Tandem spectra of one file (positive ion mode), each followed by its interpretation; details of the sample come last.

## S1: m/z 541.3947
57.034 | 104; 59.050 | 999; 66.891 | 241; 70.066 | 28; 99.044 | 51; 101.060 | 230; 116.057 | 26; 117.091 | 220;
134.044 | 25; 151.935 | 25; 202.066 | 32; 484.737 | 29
[M+H]+ of C27H56O10; best candidate, uncertain: PPG (9), CC(O)COC(C)COC(C)COC(C)COC(C)COC(C)COC(C)COC(C)COC(C)CO. Retention 3.6 min.
Possible structures for C27H56O10 [M+H]+ (probability): PPG (9), CC(O)COC(C)COC(C)COC(C)COC(C)COC(C)COC(C)COC(C)COC(C)CO, p=0.70; something else, p=0.30
Peak assignments: m/z 117.091 C6H13O2+; m/z 101.060 C5H9O2+; m/z 99.044 C5H7O2+; m/z 59.050 C3H7O+; m/z 57.034 C3H5O+

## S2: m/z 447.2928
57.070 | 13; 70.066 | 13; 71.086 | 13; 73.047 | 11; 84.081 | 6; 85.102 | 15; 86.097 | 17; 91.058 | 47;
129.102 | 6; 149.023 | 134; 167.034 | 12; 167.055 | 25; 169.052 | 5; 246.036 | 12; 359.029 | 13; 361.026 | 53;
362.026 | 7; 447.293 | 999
Fragments with one fitting formula: 86.097 C5H12N+, 85.102 C6H13+, 71.086 C5H11+, 70.066 C4H8N+, 57.070 C4H9+. No formula scored well. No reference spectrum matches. Retention 3.6 min.

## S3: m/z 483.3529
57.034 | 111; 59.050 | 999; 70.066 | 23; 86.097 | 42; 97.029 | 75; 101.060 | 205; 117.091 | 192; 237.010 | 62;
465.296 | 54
[M+H]+ of C24H50O9; best candidate, uncertain: PPG (8), CC(O)COC(C)COC(C)COC(C)COC(C)COC(C)COC(C)COC(C)CO. Retention 3.6 min.
Possible structures for C24H50O9 [M+H]+ (probability): PPG (8), CC(O)COC(C)COC(C)COC(C)COC(C)COC(C)COC(C)COC(C)CO, p=0.57; something else, p=0.43
Peak assignments: m/z 117.091 C6H13O2+; m/z 101.060 C5H9O2+; m/z 97.029 C5H5O2+; m/z 59.050 C3H7O+; m/z 57.034 C3H5O+

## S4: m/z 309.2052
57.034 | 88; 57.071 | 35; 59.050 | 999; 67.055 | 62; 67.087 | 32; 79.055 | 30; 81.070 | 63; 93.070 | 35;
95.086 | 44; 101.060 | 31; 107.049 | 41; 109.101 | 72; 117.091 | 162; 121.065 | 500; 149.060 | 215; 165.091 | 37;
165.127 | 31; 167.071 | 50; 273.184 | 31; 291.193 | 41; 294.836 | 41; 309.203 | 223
Ranked ion formulas (unconfirmed): C18H29O4+ 0.89. Under C18H29O4+: assigned ions: 167.071 C9H11O3+, 149.060 C9H9O2+, 121.065 C8H9O+, 117.091 C6H13O2+, 109.101 C8H13+, 107.049 C7H7O+, 95.086 C7H11+, 81.070 C6H9+, 67.055 C5H7+, 59.050 C3H7O+, 57.034 C3H5O+. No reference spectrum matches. Retention 3.6 min.

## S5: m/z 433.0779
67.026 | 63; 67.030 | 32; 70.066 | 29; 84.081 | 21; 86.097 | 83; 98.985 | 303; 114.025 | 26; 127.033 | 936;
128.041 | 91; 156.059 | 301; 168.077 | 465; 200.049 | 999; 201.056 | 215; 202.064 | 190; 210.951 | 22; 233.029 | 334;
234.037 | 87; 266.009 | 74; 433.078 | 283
Likely formula C14H20N6O4S3 ([M+H]+, ion C14H21N6O4S3+). Retention 3.6 min.
Possible structures for C14H20N6O4S3 [M+H]+ (probability): Cn1cnc(SSSc2ncn(C)c2CC(N)C(=O)O)c1CC(N)C(=O)O (in silico), p=0.19; something else, p=0.81
Peak assignments: m/z 433.078 C14H21N6O4S3+ precursor; m/z 266.009 C7H12N3O2S3+; m/z 234.037 C7H12N3O2S2+; m/z 202.064 C7H12N3O2S+; m/z 200.049 C7H10N3O2S+; m/z 168.077 C7H10N3O2+; m/z 156.059 C6H10N3S+; m/z 127.033 C5H7N2S+; m/z 86.097 C5H12N+

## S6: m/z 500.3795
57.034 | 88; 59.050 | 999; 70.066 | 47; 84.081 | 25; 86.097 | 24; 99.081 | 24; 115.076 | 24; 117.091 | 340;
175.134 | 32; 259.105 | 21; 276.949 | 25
[M+NH4]+ of C24H50O9, probably PPG (8), CC(O)COC(C)COC(C)COC(C)COC(C)COC(C)COC(C)COC(C)CO. Retention 3.6 min.
Possible structures for C24H50O9 [M+NH4]+ (probability): PPG (8), CC(O)COC(C)COC(C)COC(C)COC(C)COC(C)COC(C)COC(C)CO, p=0.72; CC(O)COC(C)COC(C)COC(C)COCC(C)OCC(C)OCC(C)OCC(C)O, p=0.06; something else, p=0.22
Peak assignments: m/z 117.091 C6H13O2+; m/z 59.050 C3H7O+; m/z 57.034 C3H5O+

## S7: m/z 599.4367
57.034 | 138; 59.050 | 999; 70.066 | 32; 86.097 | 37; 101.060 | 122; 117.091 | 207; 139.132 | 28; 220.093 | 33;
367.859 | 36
[M+H]+ of C30H62O11; a weak lead is CC(O)COC(C)COC(C)COC(C)COC(C)COCC(C)OCC(C)OCC(C)OCC(C)OCC(C)O or something close to it. Class: Organooxygen compounds. Retention 3.6 min.
Possible structures for C30H62O11 [M+H]+ (probability): PPG (10), CC(O)COC(C)COC(C)COC(C)COC(C)COC(C)COC(C)COC(C)COC(C)COC(C)CO, p=0.30; CC(O)COC(C)COC(C)COC(C)COC(C)COCC(C)OCC(C)OCC(C)OCC(C)OCC(C)O, p=0.13; something else, p=0.57
Peak assignments: m/z 117.091 C6H13O2+; m/z 101.060 C5H9O2+; m/z 59.050 C3H7O+; m/z 57.034 C3H5O+

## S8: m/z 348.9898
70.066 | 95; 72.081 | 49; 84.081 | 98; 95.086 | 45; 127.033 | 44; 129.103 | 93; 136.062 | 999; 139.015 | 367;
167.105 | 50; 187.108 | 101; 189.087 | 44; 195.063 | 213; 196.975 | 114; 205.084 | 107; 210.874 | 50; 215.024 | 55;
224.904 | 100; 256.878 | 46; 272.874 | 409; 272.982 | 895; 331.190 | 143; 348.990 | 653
The ion is C9H18Cl3NaO4P+. A better scan would help confirm this. Retention 3.6 min.

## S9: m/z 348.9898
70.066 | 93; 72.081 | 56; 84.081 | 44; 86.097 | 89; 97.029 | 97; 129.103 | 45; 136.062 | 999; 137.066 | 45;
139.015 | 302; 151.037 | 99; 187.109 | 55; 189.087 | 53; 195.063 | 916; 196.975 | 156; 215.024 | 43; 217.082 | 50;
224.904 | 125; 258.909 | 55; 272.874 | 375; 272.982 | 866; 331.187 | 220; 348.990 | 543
The ion is C9H18Cl3NaO4P+. A better scan would help confirm this. Retention 3.5 min.

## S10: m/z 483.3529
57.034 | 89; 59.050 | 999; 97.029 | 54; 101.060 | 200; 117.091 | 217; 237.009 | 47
[M+H]+ of C24H50O9; best candidate, uncertain: PPG (8), CC(O)COC(C)COC(C)COC(C)COC(C)COC(C)COC(C)COC(C)CO. Retention 3.5 min.
Possible structures for C24H50O9 [M+H]+ (probability): PPG (8), CC(O)COC(C)COC(C)COC(C)COC(C)COC(C)COC(C)COC(C)CO, p=0.57; something else, p=0.43
Peak assignments: m/z 117.091 C6H13O2+; m/z 101.060 C5H9O2+; m/z 97.029 C5H5O2+; m/z 59.050 C3H7O+; m/z 57.034 C3H5O+

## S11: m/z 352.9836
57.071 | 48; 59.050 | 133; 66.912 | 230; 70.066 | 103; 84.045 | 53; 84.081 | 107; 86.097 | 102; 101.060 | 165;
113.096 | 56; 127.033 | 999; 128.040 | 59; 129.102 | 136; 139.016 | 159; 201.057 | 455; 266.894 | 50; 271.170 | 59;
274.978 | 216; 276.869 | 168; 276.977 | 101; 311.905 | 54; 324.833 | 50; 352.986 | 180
Fragments with one fitting formula: 129.102 C6H13N2O+, 113.096 C7H13O+, 101.060 C5H9O2+, 86.097 C5H12N+, 84.081 C5H10N+, 84.045 C4H6NO+, 70.066 C4H8N+, 59.050 C3H7O+. No formula scored well. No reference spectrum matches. Retention 3.6 min.

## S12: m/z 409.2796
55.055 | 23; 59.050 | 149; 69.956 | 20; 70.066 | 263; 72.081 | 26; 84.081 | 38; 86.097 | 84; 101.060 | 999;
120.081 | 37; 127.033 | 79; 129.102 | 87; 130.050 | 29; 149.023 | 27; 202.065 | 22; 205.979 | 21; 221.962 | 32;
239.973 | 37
Fragments with one fitting formula: 101.060 C5H9O2+, 86.097 C5H12N+, 70.066 C4H8N+, 59.050 C3H7O+. No formula scored well. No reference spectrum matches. Retention 3.5 min.

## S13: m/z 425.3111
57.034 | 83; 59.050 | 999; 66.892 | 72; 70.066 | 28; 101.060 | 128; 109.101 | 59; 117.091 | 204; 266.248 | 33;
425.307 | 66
[M+H]+ of C21H44O8, probably PPG (7), CC(O)COC(C)COC(C)COC(C)COC(C)COC(C)COC(C)CO. Retention 3.7 min.
Possible structures for C21H44O8 [M+H]+ (probability): PPG (7), CC(O)COC(C)COC(C)COC(C)COC(C)COC(C)COC(C)CO, p=0.72; something else, p=0.28
Peak assignments: m/z 117.091 C6H13O2+; m/z 109.101 C8H13+; m/z 101.060 C5H9O2+; m/z 59.050 C3H7O+; m/z 57.034 C3H5O+

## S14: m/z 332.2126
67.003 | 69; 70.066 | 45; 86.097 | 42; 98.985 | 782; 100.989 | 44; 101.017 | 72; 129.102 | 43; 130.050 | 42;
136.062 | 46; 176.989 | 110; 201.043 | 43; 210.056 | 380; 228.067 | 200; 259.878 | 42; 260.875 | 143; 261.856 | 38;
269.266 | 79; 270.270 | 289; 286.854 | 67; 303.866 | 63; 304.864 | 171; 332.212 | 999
Fragments with one fitting formula: 130.050 C5H8NO3+, 86.097 C5H12N+, 70.066 C4H8N+. No formula scored well. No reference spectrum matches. Retention 3.5 min.

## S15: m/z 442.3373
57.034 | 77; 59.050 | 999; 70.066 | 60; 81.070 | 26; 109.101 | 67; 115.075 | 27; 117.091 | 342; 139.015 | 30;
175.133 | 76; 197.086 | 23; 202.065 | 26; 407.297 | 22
[M+NH4]+ of C21H44O8, probably PPG (7), CC(O)COC(C)COC(C)COC(C)COC(C)COC(C)COC(C)CO. Retention 3.7 min.
Possible structures for C21H44O8 [M+NH4]+ (probability): PPG (7), CC(O)COC(C)COC(C)COC(C)COC(C)COC(C)COC(C)CO, p=0.83; CC(O)COCC(C)OCC(C)OCC(C)OCC(C)OCC(C)OCC(C)O, p=0.03; something else, p=0.14
Peak assignments: m/z 175.133 C9H19O3+; m/z 117.091 C6H13O2+; m/z 109.101 C8H13+; m/z 59.050 C3H7O+; m/z 57.034 C3H5O+

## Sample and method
Organism: Bathymodiolus azoricus
MS platform: Q Exactive
Preparation in this study: Gill tissue extracted for lipids and secondary metabolites; LC-MS/MS on a Q Exactive.
Material: gill tissue
Data set: Bathymodiolus comp
